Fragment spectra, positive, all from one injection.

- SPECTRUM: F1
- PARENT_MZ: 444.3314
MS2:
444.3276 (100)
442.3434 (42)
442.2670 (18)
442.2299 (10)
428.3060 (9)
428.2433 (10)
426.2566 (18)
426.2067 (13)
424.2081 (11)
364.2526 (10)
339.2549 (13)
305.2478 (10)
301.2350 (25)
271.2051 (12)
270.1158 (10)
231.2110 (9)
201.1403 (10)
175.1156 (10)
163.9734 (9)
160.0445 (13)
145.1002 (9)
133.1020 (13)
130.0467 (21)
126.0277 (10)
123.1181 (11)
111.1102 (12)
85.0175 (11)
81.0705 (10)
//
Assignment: Fragments with one fitting formula: 133.1020 C10H13+, 81.0705 C6H9+. RT = 6.0 min

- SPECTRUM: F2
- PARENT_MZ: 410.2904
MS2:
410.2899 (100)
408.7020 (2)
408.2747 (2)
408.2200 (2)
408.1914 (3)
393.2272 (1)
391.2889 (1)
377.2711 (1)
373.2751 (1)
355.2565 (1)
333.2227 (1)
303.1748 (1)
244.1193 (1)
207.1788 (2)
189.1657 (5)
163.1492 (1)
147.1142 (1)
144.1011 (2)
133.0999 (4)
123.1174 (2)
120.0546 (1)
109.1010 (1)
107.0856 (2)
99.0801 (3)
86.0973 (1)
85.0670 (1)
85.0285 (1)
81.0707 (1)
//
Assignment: Tentative composition C23H40NO5+. RT = 6.0 min

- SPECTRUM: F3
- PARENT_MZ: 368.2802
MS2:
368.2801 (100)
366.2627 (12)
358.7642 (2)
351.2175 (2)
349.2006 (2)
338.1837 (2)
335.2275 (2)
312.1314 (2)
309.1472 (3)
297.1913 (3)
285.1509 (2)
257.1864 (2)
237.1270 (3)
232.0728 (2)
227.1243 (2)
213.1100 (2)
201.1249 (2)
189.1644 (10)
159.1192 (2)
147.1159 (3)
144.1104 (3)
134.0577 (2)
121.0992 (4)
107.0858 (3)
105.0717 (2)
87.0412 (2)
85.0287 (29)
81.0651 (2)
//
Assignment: Tentative composition C21H38NO4+. (p = 0.84). RT = 6.0 min.
Peak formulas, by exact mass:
m/z 85.0287 C4H5O2+
m/z 107.0858 C8H11+
m/z 189.1644 C14H21+
m/z 368.2801 C21H38NO4+ (precursor)

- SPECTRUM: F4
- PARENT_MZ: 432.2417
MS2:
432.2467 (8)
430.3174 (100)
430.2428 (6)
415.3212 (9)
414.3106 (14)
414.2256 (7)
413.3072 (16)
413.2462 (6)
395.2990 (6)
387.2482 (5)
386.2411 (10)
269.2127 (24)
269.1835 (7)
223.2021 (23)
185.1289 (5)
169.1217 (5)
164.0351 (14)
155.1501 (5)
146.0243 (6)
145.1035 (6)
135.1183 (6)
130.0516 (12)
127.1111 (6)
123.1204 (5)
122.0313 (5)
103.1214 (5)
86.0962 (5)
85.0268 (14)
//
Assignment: Tentative composition C21H38NO6S+. A better scan would help confirm this. Some main peaks are unassigned, so the spectrum may be mixed. RT = 6.0 min

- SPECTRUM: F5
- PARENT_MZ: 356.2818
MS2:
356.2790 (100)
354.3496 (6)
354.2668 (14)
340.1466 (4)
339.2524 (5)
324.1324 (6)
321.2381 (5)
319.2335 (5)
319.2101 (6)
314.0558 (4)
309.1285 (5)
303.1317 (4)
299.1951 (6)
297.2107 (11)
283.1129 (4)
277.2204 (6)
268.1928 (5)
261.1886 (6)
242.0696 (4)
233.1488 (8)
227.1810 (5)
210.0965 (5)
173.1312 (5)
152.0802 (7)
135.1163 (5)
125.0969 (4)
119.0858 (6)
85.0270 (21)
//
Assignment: Fragments with one fitting formula: 135.1163 C10H15+, 125.0969 C8H13O+, 119.0858 C9H11+. RT = 6.0 min

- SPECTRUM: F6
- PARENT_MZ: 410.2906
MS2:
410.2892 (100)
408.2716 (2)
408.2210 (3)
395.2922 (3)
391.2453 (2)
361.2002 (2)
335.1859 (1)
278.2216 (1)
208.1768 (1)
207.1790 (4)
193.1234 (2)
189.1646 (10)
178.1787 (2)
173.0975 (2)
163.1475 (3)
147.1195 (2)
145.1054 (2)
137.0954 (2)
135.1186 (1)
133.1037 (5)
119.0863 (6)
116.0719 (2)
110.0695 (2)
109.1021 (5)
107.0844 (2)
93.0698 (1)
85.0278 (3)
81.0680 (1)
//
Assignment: Tentative composition C23H40NO5+. RT = 6.0 min

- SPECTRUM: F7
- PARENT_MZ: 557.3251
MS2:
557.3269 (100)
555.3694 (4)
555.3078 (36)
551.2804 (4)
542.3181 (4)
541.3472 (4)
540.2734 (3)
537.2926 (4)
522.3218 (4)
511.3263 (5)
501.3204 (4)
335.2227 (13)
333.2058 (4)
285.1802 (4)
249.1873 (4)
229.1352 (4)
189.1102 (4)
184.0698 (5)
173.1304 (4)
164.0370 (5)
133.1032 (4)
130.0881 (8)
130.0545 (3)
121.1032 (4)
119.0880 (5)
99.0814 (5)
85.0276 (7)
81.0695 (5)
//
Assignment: Fragments with one fitting formula: 81.0695 C6H9+. RT = 6.0 min

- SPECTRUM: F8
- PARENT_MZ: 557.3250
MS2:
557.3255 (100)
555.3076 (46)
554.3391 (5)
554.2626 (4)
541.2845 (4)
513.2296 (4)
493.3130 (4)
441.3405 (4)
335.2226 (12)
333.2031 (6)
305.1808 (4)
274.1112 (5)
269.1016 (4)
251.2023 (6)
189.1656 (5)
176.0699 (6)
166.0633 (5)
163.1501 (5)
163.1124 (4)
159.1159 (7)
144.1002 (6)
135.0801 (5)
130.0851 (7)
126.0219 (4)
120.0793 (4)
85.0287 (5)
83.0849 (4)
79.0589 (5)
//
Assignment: Fragments with one fitting formula: 163.1124 C11H15O+, 85.0287 C4H5O2+, 83.0849 C6H11+. RT = 6.0 min

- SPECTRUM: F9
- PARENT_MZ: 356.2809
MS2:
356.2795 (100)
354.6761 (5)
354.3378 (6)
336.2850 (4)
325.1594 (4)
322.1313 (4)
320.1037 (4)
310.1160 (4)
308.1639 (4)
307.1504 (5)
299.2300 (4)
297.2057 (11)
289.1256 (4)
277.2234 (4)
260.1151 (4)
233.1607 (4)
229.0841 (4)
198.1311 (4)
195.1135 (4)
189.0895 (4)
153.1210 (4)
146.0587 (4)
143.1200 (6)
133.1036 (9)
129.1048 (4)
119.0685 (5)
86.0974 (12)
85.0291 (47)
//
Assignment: Ion C20H38NO4+, likely [M+H]+ of C20H37NO4; structure open. Likely class: Fatty Acyls. A better scan would help confirm this. (p = 0.78). RT = 6.1 min.
Peak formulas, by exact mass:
m/z 85.0291 C4H5O2+
m/z 86.0974 C5H12N+
m/z 297.2057 C17H29O4+ (loss of C3H9N)
m/z 356.2795 C20H38NO4+ (precursor)

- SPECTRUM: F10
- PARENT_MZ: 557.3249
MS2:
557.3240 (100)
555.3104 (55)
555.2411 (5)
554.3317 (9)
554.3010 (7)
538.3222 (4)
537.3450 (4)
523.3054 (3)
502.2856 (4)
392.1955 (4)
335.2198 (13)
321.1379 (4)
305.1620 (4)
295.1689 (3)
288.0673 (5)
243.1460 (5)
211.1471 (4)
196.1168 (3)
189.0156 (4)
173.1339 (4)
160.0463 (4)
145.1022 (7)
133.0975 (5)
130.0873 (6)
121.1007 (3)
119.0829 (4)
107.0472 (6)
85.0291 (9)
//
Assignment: Fragments with one fitting formula: 133.0975 C5H13N2O2+, 121.1007 C9H13+, 85.0291 C4H5O2+. RT = 6.1 min

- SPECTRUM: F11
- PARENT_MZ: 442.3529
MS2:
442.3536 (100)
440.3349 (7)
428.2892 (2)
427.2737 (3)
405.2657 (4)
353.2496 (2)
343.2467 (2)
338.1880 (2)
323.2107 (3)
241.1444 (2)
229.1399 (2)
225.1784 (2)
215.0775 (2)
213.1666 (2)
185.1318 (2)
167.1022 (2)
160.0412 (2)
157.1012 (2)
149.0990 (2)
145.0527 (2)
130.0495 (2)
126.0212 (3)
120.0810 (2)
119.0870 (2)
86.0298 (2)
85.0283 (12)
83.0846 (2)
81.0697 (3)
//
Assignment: Tentative composition C25H48NO5+. A better scan would help confirm this. RT = 6.1 min

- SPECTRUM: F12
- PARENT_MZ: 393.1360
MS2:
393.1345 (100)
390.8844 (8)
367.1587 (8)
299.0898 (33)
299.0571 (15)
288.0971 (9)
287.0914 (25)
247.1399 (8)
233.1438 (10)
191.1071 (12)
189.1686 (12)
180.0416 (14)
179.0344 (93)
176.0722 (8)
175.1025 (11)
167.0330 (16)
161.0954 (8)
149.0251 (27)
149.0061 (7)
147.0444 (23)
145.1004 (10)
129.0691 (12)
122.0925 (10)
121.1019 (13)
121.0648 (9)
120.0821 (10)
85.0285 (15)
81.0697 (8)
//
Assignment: Fragments with one fitting formula: 121.1019 C9H13+, 121.0648 C8H9O+, 85.0285 C4H5O2+, 81.0697 C6H9+. RT = 6.1 min

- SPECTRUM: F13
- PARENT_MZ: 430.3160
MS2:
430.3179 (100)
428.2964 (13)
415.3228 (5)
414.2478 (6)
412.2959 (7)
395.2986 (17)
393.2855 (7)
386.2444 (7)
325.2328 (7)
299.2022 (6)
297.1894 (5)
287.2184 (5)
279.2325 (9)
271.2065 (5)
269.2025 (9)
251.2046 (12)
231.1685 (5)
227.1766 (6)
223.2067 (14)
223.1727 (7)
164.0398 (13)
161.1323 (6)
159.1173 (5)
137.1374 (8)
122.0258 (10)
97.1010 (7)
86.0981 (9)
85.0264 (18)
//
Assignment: Fragments with one fitting formula: 161.1323 C12H17+, 159.1173 C12H15+, 97.1010 C7H13+. RT = 6.1 min

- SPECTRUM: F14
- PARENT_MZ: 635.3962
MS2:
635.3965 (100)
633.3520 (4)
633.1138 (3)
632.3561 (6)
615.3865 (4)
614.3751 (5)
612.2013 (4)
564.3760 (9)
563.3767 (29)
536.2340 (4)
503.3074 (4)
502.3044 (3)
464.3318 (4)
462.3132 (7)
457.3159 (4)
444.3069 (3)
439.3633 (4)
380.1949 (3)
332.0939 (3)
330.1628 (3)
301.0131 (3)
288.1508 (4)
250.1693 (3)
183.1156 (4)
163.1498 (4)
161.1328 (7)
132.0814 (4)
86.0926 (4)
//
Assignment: Fragments with one fitting formula: 161.1328 C12H17+, 132.0814 C9H10N+. RT = 6.1 min

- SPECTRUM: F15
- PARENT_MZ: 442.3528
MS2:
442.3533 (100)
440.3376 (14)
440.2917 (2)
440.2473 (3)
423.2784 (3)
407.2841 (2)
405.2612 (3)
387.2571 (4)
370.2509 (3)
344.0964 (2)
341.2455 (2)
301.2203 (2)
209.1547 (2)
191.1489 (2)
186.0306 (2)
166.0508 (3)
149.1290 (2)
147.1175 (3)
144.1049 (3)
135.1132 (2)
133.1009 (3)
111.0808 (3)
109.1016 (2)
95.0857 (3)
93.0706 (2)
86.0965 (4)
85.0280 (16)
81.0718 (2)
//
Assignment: Tentative composition C25H48NO5+. RT = 6.1 min

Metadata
Sample origin: Mus musculus
Acquired on: maXis
Preparation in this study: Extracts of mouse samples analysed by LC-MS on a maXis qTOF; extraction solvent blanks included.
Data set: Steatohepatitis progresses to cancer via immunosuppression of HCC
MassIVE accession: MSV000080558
